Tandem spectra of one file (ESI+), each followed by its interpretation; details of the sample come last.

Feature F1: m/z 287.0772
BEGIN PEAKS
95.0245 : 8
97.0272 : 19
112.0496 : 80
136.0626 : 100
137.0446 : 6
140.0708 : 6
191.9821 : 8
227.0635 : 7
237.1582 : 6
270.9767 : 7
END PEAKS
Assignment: Unknown. tR 3.1 min.

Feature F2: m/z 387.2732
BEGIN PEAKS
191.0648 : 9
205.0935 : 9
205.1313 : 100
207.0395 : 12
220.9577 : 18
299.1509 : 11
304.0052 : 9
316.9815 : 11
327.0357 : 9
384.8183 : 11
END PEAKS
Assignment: Ion formula C20H36N4NaO2+; adduct and structure open. This scan alone may not settle the call. tR 5.0 min.
Assigned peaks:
205.1313 C10H18N2NaO+ loss of C10H18N2O

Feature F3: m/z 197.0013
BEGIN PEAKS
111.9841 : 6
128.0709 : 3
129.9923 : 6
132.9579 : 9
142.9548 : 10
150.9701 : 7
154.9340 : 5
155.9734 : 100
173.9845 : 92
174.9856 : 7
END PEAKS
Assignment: Reads as inorganic or metal-containing ion. tR 3.4 min.

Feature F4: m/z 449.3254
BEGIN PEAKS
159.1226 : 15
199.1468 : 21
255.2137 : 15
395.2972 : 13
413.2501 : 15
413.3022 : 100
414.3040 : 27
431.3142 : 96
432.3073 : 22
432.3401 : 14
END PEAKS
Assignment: Tentative composition C27H45O5+. tR 7.0 min.

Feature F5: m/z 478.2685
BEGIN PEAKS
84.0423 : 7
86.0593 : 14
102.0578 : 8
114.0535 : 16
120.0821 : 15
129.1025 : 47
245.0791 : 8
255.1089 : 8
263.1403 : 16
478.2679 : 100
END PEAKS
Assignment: Unassigned. tR 4.4 min.

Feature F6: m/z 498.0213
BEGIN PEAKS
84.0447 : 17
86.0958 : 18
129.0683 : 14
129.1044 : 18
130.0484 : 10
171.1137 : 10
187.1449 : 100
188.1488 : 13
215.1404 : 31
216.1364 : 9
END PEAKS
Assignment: No confident match or formula. tR 3.9 min.

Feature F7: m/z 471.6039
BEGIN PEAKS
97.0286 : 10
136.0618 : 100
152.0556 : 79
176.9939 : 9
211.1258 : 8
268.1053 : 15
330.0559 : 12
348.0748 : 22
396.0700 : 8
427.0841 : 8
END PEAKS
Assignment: Not annotated. tR 3.3 min.

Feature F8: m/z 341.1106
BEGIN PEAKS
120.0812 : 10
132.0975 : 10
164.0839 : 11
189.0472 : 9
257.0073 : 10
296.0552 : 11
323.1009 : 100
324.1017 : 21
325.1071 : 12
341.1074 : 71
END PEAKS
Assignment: Mass differences fit H2O to 323.1009. tR 4.6 min.

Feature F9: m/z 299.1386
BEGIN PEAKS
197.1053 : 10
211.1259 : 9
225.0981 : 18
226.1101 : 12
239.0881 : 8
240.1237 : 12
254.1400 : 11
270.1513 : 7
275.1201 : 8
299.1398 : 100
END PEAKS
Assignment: Tentative composition C17H19N2O3+. tR 5.8 min.

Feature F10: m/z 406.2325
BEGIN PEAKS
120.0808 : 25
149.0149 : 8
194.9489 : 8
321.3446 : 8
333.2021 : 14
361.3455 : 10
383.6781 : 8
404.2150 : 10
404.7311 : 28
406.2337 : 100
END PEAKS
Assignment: No annotation. tR 3.8 min.

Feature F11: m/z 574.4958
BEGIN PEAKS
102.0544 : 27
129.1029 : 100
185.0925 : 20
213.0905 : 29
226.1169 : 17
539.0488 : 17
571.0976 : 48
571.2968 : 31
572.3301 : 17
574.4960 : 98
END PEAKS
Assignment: Not annotated. tR 4.1 min.

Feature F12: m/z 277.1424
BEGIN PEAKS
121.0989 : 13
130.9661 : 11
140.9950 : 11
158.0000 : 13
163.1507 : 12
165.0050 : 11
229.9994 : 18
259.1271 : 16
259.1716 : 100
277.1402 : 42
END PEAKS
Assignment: Tentative composition C14H22NaO4+. Another ion of the same compound would help confirm this. Some main peaks are unassigned, so the spectrum may be mixed. tR 6.6 min.

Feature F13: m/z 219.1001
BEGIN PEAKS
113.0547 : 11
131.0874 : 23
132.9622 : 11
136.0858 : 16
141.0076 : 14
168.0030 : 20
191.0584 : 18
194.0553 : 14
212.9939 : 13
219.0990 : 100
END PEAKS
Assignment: Ion formula C11H16NaO3+; adduct and structure open. Another ion of the same compound would help confirm this. Some main peaks are unassigned, so the spectrum may be mixed. tR 4.5 min.

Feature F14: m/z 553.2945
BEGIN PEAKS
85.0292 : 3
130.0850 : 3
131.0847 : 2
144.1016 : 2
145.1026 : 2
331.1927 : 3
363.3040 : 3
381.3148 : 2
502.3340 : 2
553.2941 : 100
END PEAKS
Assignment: Unassigned. tR 6.5 min.

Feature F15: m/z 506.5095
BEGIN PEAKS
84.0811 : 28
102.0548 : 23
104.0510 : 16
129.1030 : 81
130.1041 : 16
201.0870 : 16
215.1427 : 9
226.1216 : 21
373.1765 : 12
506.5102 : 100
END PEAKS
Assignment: No confident match or formula. tR 4.5 min.

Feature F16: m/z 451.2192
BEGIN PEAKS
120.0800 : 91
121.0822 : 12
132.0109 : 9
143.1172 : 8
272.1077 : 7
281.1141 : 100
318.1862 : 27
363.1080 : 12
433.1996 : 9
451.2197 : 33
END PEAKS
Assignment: Ion C21H31N4O7+, likely [M+H]+ of C21H30N4O7; structure open. Class: Polypeptides. This scan alone may not settle the call. tR 4.4 min.
Assigned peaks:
120.0800 C8H10N+
143.1172 C7H15N2O+
272.1077 C19H14NO+ loss of C2H17N3O6
281.1141 C13H17N2O5+ loss of C8H14N2O2
363.1080 C16H17N3O7+•
451.2197 precursor

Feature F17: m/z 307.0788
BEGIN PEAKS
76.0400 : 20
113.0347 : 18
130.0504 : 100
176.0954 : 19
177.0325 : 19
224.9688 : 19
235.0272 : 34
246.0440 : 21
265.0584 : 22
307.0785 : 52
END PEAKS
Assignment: Not annotated. tR 0.6 min.

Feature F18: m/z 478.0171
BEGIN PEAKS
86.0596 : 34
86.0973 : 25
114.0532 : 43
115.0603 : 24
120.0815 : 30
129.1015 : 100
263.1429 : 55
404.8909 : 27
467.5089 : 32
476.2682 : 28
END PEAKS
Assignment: No annotation. tR 4.4 min.

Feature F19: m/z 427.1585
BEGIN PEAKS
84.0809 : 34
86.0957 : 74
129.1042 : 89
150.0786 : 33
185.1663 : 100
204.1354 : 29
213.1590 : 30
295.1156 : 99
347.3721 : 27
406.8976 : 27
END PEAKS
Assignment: Mass differences fit C5H8O4 to 295.1156. tR 3.9 min.

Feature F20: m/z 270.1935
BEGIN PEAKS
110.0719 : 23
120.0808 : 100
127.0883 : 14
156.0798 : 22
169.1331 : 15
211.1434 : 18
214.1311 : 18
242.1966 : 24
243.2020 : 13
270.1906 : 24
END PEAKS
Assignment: Mass differences fit C4H8 to 214.1311. tR 3.8 min.

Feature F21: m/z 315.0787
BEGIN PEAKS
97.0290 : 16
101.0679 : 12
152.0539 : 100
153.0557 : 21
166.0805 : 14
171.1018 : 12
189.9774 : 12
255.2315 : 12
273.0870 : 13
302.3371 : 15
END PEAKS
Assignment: No annotation. tR 3.2 min.

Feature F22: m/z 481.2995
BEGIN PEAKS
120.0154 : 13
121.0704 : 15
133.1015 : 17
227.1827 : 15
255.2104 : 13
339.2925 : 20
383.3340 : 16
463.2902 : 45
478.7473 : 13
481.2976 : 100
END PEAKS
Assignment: Mass differences fit H2O to 463.2902. tR 7.4 min.

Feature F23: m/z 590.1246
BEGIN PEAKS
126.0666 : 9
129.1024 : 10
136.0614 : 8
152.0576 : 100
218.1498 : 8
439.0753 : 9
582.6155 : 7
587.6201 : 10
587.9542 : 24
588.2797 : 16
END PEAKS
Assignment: Tentative composition C19H25N7O13P+. Class: Purine nucleotides. tR 3.2 min.
Candidates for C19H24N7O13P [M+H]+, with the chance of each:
Nc1nc2c(ncn2C2OC(CO)C(OP(=O)(O)OCC3OC(n4ccc(=O)[nH]c4=O)C(O)C3O)C2O)c(=O)[nH]1 (0.21)
N=c1nc(O)c2ncn(C3OC(COP(=O)(O)OC4C(O)C(CO)OC4n4ccc(O)nc4=O)C(O)C3O)c2[nH]1 (0.15)
Nc1nc2c(ncn2C2OC(COP(=O)(O)OC3C(CO)OC(n4ccc(=O)[nH]c4=O)C3O)C(O)C2O)c(=O)[nH]1 (0.08)
Nc1nc2c(ncn2C2OC(CO)C(O)C2OP(=O)(O)OC2C(O)C(CO)OC2n2ccc(=O)[nH]c2=O)c(=O)[nH]1 (0.03)
not listed (0.53)
Assigned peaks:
126.0666 C5H8N3O+
129.1024 C6H13N2O+
218.1498 C9H20N3O3+

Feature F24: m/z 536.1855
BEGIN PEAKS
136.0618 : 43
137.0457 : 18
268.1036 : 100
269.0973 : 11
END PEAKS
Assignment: No annotation. tR 1.1 min.

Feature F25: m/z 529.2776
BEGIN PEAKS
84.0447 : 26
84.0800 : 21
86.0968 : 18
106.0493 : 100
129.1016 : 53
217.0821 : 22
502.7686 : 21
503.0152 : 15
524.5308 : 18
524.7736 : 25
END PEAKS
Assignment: Unassigned. tR 3.8 min.

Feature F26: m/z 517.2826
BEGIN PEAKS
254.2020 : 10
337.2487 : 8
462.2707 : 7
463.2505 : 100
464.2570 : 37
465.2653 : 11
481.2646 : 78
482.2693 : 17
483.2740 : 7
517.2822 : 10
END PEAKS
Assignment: Tentatively CC(CCC(=O)OCCS(=O)(=O)O)C1CCC2C3C(O)CC4CC(O)CCC4(C)C3CC(O)C12C or a related isomer (C26H44O8S, [M+H]+). Class: Steroids and steroid derivatives. tR 6.4 min.
Candidates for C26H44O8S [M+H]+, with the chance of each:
CC(CCC(=O)OCCS(=O)(=O)O)C1CCC2C3C(O)CC4CC(O)CCC4(C)C3CC(O)C12C (0.45)
not listed (0.55)
Assigned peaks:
463.2505 C26H39O5S+ loss of 3 H2O
464.2570 C26H40O5S+•
517.2822 precursor

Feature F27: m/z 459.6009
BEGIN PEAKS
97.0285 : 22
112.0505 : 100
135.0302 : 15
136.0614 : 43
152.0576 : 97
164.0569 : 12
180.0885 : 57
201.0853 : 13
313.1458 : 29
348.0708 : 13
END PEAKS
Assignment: Unknown. tR 3.3 min.

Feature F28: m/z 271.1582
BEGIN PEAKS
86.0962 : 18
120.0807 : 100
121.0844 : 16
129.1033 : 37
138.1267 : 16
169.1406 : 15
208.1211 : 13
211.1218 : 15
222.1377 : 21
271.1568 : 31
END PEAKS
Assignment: Unknown. tR 3.8 min.

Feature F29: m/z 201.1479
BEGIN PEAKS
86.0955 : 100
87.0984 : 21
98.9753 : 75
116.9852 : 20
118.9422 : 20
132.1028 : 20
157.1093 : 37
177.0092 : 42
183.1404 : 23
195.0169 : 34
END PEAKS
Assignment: Not annotated. tR 3.8 min.

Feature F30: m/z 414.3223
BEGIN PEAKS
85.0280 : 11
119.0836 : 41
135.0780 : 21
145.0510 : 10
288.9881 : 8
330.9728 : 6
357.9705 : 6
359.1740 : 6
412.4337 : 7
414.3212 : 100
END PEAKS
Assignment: Tentative composition C23H44NO5+. This scan alone may not settle the call. tR 7.5 min.

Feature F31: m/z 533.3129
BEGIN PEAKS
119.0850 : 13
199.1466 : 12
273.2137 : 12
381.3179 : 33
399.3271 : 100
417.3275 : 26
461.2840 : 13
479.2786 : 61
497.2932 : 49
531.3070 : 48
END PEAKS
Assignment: Ion formula C27H49O8S+; adduct and structure open. This scan alone may not settle the call. tR 6.6 min.

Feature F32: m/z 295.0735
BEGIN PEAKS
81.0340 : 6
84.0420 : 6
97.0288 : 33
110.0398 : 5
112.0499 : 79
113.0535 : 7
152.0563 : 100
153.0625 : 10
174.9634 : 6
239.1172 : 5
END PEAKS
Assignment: Not annotated. tR 3.1 min.

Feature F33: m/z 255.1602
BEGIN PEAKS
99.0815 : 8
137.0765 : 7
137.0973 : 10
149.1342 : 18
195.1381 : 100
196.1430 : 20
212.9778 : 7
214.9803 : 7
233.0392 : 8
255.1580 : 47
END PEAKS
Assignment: Tentative composition C14H23O4+. This scan alone may not settle the call. tR 6.6 min.
Assigned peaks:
99.0815 C6H11O+ loss of C8H12O3
195.1381 C12H19O2+ loss of C2H4O2
255.1580 precursor

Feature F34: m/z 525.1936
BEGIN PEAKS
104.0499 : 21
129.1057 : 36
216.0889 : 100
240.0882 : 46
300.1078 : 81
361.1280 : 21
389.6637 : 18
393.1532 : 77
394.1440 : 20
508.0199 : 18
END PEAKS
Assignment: Ion C21H29N6O10+, likely [M+H]+ of C21H28N6O10; structure open. tR 4.0 min.
Candidates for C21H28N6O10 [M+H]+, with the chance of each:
COC(=O)NC(C(=O)OC)C(O)Cc1c(C)nc2n(C)c3c(ncn3C3OC(CO)C(O)C3O)c(=O)n12 (0.39)
COC(=O)NC(CCc1c(CO)nc2n(C)c3c(ncn3C3OC(CO)C(O)C3O)c(=O)n12)C(=O)OC (in silico) (0.07)
not listed (0.54)
Assigned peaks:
104.0499 C7H6N+
216.0889 C10H10N5O+
240.0882 C12H10N5O+

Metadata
Acquired on: maXis
Study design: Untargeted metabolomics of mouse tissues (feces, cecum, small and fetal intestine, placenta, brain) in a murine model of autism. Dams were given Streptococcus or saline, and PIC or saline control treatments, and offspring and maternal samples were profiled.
Run type: pooled QC
Project: CalTech murine model autism study
Tags: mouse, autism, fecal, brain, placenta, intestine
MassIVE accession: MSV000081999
